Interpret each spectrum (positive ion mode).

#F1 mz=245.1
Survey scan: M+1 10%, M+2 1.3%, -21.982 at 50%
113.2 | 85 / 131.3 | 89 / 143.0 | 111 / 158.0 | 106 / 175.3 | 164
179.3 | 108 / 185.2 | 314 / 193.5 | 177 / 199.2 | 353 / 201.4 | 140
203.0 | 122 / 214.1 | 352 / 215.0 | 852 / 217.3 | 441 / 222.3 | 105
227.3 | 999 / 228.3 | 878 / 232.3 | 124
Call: Best ion formula, uncertain: C9H18NaO6+. The call may need more than this one scan. It comes off at 827 s. Collision energy 35.

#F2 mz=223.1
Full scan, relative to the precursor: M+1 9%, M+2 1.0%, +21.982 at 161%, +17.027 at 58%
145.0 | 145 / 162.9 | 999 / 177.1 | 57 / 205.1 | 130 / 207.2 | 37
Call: Best ion formula, uncertain: C9H19O6+. The call may need more than this one scan. It comes off at 832 s. Collision energy 35.

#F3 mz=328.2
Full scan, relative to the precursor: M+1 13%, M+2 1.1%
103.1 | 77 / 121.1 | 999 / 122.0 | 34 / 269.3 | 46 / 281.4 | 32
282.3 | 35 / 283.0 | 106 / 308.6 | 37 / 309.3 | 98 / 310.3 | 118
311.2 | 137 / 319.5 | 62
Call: Best ion formula, uncertain: C13H30NO8+. The call may need more than this one scan. It comes off at 836 s. Collision energy 35.

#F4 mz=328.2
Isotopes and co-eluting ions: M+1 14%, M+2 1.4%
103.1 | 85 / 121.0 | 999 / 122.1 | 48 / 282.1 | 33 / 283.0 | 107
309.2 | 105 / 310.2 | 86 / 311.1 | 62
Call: Best ion formula, uncertain: C13H30NO8+. The call may need more than this one scan. It comes off at 838 s. Collision energy 35.
Candidates for C13H26O8 [M+NH4]+, with the chance of each: O=COCCOCCOCCOCCOCCOCCO 0.43 | none of these 0.57

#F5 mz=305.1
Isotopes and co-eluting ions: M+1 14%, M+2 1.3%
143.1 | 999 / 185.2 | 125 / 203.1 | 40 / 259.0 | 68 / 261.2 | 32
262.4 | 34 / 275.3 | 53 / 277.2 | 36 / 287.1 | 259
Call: Best ion formula, uncertain: C11H22NaO8+. The call may need more than this one scan. It comes off at 839 s. Collision energy 35.

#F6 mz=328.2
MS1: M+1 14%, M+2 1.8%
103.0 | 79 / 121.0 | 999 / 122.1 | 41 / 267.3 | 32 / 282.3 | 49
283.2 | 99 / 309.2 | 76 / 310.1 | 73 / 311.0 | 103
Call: Best ion formula, uncertain: C13H30NO8+. The call may need more than this one scan. It comes off at 842 s. Collision energy 35.

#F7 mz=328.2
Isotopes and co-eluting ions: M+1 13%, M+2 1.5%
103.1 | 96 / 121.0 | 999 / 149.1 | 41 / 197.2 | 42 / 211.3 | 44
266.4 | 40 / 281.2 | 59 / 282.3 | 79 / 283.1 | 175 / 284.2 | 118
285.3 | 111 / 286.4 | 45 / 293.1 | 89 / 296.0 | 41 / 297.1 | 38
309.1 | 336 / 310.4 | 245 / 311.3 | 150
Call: Best ion formula, uncertain: C13H30NO8+. The call may need more than this one scan. It comes off at 845 s. Collision energy 35.

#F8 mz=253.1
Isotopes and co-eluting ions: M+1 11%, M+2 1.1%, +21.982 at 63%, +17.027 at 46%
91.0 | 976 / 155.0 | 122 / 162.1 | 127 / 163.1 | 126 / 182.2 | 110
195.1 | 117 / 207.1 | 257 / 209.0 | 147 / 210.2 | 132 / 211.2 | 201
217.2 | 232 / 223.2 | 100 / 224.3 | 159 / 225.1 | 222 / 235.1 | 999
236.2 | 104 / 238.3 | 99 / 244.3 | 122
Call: Best ion formula, uncertain: C10H21O7+. The call may need more than this one scan. It comes off at 845 s. Collision energy 35.

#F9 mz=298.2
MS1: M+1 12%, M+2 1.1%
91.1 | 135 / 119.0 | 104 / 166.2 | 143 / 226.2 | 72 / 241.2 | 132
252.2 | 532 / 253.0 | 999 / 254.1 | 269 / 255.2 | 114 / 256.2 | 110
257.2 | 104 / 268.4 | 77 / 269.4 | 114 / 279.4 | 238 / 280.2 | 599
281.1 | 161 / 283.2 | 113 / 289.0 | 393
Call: Best ion formula, uncertain: C12H28NO7+. The call may need more than this one scan. It comes off at 845 s. Collision energy 35.

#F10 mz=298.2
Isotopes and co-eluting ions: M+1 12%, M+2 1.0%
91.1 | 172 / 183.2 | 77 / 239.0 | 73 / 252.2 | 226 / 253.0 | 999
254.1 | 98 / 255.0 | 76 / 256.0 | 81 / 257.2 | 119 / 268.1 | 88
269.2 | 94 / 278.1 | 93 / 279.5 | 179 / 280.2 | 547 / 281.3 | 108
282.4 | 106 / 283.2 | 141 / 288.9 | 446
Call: Best ion formula, uncertain: C12H28NO7+. The call may need more than this one scan. It comes off at 847 s. Collision energy 35.

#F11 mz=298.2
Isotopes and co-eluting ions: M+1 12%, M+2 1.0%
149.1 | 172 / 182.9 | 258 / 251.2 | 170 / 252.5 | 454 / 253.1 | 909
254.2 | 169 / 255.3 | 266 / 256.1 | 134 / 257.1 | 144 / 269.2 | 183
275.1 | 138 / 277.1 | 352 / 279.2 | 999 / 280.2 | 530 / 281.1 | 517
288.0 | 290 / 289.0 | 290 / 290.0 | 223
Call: Best ion formula, uncertain: C12H28NO7+. The call may need more than this one scan. It comes off at 849 s. Collision energy 35.

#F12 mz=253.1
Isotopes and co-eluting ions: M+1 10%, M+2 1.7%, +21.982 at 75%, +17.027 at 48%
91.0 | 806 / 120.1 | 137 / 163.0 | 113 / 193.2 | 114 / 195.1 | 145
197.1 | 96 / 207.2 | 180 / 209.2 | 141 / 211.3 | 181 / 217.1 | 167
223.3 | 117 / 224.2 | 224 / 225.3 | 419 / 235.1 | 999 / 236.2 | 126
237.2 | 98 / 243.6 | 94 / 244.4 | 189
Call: Best ion formula, uncertain: C10H21O7+. The call may need more than this one scan. It comes off at 849 s. Collision energy 35.

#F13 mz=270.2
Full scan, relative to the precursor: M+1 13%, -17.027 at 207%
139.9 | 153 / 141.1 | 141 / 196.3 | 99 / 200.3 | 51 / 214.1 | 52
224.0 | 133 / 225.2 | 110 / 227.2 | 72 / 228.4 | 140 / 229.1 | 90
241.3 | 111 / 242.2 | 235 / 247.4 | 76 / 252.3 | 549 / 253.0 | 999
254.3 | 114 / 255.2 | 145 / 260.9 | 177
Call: Best ion formula, uncertain: C10H24NO7+. The call may need more than this one scan. It comes off at 850 s. Collision energy 35.

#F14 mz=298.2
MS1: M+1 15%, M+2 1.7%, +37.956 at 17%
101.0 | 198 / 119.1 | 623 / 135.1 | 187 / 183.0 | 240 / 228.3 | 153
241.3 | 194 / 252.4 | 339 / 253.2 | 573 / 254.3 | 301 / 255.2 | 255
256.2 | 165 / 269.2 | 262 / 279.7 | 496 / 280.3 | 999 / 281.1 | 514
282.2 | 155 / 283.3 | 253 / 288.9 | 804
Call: Best ion formula, uncertain: C12H28NO7+. The call may need more than this one scan. It comes off at 854 s. Collision energy 35.

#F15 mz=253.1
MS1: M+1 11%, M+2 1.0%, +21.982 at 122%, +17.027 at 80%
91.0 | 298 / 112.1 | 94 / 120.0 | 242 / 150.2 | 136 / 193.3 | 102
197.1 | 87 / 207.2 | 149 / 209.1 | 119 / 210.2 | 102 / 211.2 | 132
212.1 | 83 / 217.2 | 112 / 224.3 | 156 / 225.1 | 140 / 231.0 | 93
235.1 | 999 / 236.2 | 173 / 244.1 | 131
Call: Best ion formula, uncertain: C10H21O7+. The call may need more than this one scan. It comes off at 856 s. Collision energy 35.

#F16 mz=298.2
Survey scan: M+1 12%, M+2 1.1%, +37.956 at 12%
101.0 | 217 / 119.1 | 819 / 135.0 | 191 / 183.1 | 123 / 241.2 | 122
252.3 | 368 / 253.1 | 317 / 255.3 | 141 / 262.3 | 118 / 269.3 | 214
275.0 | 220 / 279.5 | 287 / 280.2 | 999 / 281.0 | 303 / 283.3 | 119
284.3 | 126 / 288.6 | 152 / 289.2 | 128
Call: Best ion formula, uncertain: C12H28NO7+. The call may need more than this one scan. It comes off at 856 s. Collision energy 35.

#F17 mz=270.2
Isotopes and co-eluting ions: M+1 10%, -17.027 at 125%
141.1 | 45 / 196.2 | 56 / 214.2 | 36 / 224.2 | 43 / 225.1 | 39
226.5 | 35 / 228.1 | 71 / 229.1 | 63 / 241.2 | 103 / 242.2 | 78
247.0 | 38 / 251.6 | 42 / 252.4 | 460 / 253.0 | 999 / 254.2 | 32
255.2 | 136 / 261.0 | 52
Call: Best ion formula, uncertain: C10H24NO7+. The call may need more than this one scan. It comes off at 857 s. Collision energy 35.

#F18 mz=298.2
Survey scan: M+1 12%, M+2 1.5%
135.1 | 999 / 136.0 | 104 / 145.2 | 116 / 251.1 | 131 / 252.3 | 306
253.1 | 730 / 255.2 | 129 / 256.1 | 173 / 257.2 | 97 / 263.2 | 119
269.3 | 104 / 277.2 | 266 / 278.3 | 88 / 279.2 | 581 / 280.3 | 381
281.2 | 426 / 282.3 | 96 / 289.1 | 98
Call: Best ion formula, uncertain: C12H28NO7+. The call may need more than this one scan. It comes off at 868 s. Collision energy 35.

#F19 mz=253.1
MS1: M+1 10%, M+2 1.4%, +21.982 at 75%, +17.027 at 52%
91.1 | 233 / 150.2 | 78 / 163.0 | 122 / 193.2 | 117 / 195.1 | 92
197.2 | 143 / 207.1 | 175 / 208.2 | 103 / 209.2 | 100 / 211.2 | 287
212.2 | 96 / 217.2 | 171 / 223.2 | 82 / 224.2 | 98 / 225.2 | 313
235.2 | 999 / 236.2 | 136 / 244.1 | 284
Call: Best ion formula, uncertain: C10H21O7+. The call may need more than this one scan. It comes off at 872 s. Collision energy 35.

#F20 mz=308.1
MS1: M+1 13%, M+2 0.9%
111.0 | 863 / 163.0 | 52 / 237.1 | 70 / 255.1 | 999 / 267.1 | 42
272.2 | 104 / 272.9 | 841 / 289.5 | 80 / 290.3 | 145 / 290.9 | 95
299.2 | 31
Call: Best ion formula, uncertain: C12H22NO8+. The call may need more than this one scan. It comes off at 873 s. Collision energy 35.

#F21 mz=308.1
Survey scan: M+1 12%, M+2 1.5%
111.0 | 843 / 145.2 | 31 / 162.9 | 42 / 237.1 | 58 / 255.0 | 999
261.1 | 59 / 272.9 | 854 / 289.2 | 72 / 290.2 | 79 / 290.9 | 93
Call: Best ion formula, uncertain: C12H22NO8+. The call may need more than this one scan. It comes off at 875 s. Collision energy 35.

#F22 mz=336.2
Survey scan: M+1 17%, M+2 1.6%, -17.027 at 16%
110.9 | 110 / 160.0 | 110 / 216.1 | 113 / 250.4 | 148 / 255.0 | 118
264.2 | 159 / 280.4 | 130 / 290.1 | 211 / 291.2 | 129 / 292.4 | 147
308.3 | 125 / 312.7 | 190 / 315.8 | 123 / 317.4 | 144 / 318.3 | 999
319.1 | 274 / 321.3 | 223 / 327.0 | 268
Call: Best ion formula, uncertain: C14H26NO8+. The call may need more than this one scan. It comes off at 878 s. Collision energy 35.

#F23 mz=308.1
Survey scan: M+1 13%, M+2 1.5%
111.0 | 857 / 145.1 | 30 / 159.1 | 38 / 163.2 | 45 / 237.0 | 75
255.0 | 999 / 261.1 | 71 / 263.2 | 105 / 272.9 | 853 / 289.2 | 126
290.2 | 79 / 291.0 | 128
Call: Best ion formula, uncertain: C12H22NO8+. The call may need more than this one scan. It comes off at 879 s. Collision energy 35.

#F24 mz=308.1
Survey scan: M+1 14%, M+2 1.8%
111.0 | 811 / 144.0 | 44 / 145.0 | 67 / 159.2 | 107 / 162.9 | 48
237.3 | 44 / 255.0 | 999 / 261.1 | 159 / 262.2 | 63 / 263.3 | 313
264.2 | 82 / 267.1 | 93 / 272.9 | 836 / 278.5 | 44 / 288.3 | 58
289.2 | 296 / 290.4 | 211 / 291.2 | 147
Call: Best ion formula, uncertain: C12H22NO8+. The call may need more than this one scan. It comes off at 881 s. Collision energy 35.

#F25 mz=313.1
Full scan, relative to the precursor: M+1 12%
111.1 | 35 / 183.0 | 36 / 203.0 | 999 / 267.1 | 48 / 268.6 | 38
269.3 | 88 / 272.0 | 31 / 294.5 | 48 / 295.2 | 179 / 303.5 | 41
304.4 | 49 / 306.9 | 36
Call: Best ion formula, uncertain: C12H18NaO8+. The call may need more than this one scan. It comes off at 882 s. Collision energy 35.

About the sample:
Listed for the study as a whole: Medicago truncatula, blank sample
MS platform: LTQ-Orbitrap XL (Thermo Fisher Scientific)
Sample metadata: organism: Medicago truncatula; tissue: shoot; treatment: 15N-labeled; cultivar: Jemalong A17
Study: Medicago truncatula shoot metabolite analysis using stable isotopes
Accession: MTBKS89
